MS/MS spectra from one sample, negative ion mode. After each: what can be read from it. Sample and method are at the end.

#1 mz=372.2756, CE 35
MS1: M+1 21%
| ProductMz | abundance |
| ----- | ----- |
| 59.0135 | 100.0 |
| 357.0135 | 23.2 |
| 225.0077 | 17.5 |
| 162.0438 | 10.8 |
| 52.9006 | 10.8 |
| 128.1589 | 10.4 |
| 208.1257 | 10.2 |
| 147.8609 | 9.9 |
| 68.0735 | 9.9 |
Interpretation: Tentative composition C20H38NO5-. (p = 0.53). Retention time: 1.1 min.
Peak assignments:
  59.0135: C2H3O2-

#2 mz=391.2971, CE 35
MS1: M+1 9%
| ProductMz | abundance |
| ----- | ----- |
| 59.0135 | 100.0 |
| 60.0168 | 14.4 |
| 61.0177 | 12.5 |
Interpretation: Tentative composition C21H41O6-. The selected precursor is its M+2 isotope peak. (p = 0.83). Retention time: 1.1 min.

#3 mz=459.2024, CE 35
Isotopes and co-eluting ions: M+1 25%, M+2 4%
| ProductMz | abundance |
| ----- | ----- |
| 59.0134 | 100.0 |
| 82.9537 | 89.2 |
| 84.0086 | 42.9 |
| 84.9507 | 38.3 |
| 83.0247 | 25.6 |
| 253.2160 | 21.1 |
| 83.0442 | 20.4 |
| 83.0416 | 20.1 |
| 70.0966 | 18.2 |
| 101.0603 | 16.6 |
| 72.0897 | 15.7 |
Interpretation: Ion formula C25H31O8-; adduct and structure open. This scan alone may not settle the call. Much of the strong signal is not assigned to this ion. Retention time: 1.1 min.

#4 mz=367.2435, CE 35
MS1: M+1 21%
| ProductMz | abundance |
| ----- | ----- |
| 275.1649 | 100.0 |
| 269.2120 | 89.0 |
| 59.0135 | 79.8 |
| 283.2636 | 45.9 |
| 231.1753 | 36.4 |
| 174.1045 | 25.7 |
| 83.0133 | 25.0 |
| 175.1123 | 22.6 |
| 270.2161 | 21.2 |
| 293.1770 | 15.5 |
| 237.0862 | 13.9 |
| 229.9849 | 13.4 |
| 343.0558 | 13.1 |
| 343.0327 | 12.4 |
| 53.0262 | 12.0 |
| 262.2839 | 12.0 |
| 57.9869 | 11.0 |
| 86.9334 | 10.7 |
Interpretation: Unassigned. Retention time: 1.1 min.

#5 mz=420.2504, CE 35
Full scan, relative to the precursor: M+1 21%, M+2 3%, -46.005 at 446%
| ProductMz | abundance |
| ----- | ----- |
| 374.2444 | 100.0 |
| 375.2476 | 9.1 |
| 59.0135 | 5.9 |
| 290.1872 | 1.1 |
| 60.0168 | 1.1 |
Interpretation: Tentative composition C22H34N3O5-. Likely class: Benzene and substituted derivatives. (p = 0.82). Retention time: 1.1 min.
Peak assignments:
  59.0135: C2H3O2-
  374.2444: C21H32N3O3-

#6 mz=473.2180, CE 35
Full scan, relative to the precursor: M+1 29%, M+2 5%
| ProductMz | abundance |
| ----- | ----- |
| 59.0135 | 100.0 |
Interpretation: Tentative composition C26H33O8-. This scan alone may not settle the call. (p = 0.88). Retention time: 1.1 min.
Peak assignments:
  59.0135: C2H3O2-

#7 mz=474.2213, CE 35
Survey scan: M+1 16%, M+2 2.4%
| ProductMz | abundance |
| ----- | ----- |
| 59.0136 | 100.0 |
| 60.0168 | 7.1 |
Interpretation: Tentative composition C26H33O8-. The selected precursor is its M+1 isotope peak. (p = 0.88). Retention time: 1.1 min.

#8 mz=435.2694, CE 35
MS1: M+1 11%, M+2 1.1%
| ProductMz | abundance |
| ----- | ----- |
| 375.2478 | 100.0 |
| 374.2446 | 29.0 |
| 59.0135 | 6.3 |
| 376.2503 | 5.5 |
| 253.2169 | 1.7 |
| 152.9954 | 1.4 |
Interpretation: Tentative composition C23H36N3O5-. The selected precursor is its M+1 isotope peak. Retention time: 1.1 min.

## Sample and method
Sample origin: Vibrio cholerae
MS platform: Thermo Fusion Orbitrap
Study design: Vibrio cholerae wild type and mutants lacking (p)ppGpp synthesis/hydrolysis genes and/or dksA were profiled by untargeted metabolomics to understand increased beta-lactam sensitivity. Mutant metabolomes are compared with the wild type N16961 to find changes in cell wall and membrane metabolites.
This injection: method: hilic neg; material: bacterial cells; strain: N16961 background; factor: mutanat; sample source: Bacterial origin
Study: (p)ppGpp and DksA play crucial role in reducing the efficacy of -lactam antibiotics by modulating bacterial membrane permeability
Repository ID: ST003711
